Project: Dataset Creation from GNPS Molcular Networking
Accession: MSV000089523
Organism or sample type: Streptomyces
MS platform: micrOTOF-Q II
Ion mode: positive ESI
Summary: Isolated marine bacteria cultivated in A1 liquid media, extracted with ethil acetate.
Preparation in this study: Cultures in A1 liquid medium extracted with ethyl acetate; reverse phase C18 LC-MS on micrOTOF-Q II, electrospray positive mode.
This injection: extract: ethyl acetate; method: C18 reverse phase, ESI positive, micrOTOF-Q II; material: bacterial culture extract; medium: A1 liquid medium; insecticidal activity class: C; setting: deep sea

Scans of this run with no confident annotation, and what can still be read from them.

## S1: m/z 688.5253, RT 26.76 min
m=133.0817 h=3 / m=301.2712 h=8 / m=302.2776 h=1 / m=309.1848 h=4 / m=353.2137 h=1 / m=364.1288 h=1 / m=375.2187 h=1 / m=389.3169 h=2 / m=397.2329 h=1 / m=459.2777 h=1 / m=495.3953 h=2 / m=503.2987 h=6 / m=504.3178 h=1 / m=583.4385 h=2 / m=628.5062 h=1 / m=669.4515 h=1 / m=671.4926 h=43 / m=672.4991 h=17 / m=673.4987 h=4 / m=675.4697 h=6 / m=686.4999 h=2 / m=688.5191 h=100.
Likely formula C34H70O12 ([M+NH4]+, ion C34H74NO12+). (p = 0.77).
Peak assignments: m/z 688.5191 precursor; m/z 671.4926 C34H71O12+; m/z 583.4385 C30H63O10+; m/z 503.2987 C22H47O12+; m/z 309.1848 C21H25O2+; m/z 301.2712 C18H37O3+
Ranked candidates for C34H70O12 [M+NH4]+: CCCCCCCCCCCCOCCOCCOCCOCCOCCOCCOCCOCCOCCOCCOCCO 0.49; other 0.51

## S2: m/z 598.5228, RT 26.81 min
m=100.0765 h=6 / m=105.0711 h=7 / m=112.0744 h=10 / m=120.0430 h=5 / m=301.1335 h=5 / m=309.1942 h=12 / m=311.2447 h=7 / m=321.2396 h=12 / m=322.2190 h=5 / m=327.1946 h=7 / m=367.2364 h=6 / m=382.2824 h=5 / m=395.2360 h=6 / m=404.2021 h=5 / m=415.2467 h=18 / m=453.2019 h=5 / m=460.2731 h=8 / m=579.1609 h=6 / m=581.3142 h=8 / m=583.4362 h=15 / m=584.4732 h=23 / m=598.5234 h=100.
Ion formula probably C39H68NO3+. This ion alone may not settle the call.

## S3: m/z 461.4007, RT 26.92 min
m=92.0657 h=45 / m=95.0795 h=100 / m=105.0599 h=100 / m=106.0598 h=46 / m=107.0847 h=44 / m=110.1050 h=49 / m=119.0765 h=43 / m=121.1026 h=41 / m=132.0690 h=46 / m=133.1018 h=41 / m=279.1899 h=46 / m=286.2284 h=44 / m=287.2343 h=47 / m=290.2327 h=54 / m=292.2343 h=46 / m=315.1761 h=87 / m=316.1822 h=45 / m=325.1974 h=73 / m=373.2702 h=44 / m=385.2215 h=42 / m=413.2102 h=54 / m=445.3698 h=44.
Ion formula probably C30H53O3+. This ion alone may not settle the call. Much of the strong signal is not assigned to this ion.

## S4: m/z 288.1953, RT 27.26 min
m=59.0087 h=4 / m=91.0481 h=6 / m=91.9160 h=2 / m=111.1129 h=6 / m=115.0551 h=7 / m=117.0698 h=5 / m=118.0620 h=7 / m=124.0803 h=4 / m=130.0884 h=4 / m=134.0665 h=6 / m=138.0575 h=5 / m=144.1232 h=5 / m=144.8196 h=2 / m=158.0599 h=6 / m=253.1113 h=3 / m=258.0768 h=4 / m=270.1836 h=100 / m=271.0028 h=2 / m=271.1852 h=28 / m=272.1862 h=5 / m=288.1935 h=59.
Losses from the precursor: H2O to 270.1836. Formula candidates: C18H26NO2+ 0.87. If right, neutral C18H25NO2, [M+H]+. If C18H26NO2+: fragments: 270.1836 C18H24NO+, 158.0599 C10H8NO+, 117.0698 C9H9+, 115.0551 C9H7+.

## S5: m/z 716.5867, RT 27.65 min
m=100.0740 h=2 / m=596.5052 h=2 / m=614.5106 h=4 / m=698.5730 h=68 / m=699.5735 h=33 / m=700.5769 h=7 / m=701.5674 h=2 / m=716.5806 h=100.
Losses from the precursor: H2O to 698.5730. Formula candidates: C44H78NO6+ 0.76. If right, neutral C44H77NO6, [M+H]+. If C44H78NO6+: fragments: 698.5730 C44H76NO5+, 614.5106 C39H68NO4+.

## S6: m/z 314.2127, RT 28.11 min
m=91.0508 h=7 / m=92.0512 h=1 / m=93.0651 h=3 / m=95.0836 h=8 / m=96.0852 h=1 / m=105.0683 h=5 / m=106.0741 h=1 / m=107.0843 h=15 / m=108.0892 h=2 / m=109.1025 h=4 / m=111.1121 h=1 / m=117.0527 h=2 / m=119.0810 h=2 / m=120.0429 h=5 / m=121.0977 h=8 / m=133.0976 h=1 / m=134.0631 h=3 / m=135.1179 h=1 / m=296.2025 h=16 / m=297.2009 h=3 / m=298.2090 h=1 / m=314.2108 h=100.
Losses from the precursor: H2O to 296.2025. Low-mass fragments fit 135.1179 C10H15+, 109.1025 C8H13+.

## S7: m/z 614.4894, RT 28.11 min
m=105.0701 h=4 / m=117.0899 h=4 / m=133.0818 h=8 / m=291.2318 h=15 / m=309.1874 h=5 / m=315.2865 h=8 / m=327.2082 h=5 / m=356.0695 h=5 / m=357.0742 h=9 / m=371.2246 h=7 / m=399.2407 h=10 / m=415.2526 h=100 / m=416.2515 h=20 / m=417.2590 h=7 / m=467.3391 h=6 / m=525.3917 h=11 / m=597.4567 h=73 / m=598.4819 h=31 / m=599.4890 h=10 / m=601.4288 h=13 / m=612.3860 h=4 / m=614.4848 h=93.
Ion formula probably C31H68NO10+. A better scan would help confirm this. (p = 0.86).
Peak assignments: m/z 614.4848 precursor; m/z 597.4567 C31H65O10+; m/z 525.3917 C27H57O9+; m/z 416.2515 C17H38NO10+; m/z 415.2526 C18H39O10+; m/z 371.2246 C16H35O9+; m/z 315.2865 C19H39O3+; m/z 309.1874 C14H29O7+; m/z 291.2318 C19H31O2+; m/z 117.0899 C6H13O2+

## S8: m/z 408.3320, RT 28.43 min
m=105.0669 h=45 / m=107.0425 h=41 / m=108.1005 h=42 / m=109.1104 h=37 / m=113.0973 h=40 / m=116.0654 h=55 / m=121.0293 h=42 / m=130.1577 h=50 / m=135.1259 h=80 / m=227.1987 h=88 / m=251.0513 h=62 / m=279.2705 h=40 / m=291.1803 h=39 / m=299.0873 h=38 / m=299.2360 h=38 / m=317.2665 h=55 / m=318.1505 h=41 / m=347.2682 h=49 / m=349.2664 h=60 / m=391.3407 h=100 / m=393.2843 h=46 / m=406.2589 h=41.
Losses from the precursor: C3H9NO2 to 317.2665. Low-mass fragments fit 130.1577 C8H20N+, 113.0973 C7H13O+.

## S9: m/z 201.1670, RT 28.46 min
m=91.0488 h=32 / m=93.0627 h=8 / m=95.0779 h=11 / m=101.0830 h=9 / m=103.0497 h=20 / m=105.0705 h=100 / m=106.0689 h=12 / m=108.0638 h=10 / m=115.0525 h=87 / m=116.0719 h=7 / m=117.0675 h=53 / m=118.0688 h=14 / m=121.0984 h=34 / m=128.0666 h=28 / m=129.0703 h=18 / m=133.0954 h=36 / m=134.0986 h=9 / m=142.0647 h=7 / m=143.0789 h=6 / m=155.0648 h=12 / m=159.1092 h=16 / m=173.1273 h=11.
No confident match or formula.

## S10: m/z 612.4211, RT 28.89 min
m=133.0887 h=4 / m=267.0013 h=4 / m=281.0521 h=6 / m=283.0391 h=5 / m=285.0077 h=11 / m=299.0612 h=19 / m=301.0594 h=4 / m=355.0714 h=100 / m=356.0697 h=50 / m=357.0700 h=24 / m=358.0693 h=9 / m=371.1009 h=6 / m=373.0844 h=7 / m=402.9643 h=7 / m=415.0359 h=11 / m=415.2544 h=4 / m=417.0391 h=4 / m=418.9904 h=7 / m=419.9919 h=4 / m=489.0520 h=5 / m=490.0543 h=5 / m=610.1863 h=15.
Reads as siloxane background ion. (p = 0.95)

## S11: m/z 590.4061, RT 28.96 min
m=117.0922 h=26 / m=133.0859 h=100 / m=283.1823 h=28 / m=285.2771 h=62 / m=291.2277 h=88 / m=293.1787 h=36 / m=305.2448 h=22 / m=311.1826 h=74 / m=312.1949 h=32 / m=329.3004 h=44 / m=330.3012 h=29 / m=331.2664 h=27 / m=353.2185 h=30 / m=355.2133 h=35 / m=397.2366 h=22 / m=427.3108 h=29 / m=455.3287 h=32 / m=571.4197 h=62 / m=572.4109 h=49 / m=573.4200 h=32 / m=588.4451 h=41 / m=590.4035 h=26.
Low-mass fragments fit 117.0922 C6H13O2+. Formula candidates: C34H56NO7+ 0.18.

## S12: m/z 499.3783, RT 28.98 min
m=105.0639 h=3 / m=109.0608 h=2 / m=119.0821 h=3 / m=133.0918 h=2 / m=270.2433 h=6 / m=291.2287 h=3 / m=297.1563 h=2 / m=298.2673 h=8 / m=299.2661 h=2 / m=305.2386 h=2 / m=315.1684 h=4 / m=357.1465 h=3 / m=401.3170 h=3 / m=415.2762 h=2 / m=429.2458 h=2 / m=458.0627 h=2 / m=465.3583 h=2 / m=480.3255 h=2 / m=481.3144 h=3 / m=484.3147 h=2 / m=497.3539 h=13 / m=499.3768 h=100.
Low-mass fragments fit 105.0639 C3H9N2O2+.

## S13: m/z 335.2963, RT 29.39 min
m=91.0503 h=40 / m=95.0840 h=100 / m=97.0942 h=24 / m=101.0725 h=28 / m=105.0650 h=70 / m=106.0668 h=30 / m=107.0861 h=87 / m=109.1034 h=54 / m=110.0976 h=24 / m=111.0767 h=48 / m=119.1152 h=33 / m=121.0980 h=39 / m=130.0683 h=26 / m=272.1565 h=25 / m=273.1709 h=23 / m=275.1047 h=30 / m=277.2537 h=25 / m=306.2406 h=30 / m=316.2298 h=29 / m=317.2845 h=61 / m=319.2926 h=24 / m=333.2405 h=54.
Ion formula probably C22H39O2+. Much of the strong signal is not assigned to this ion.

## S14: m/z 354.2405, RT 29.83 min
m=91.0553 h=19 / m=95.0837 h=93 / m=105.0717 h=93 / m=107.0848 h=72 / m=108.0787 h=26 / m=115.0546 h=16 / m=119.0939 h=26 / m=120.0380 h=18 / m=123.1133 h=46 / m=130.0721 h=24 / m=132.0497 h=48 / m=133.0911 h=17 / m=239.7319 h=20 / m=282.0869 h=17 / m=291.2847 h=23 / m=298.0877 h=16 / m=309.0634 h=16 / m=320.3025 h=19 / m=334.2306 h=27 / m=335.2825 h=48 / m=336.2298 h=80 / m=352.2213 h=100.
Losses from the precursor: H2O to 336.2298, HF to 334.2306.

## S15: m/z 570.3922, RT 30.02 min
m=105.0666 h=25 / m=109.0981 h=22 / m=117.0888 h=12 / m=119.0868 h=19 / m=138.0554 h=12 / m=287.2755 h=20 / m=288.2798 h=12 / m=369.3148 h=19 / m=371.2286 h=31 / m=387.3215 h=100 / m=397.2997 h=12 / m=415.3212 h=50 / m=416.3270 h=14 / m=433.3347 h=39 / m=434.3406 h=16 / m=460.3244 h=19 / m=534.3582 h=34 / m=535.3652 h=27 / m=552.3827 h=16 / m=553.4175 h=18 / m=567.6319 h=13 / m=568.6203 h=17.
Losses from the precursor: H2O to 552.3827.
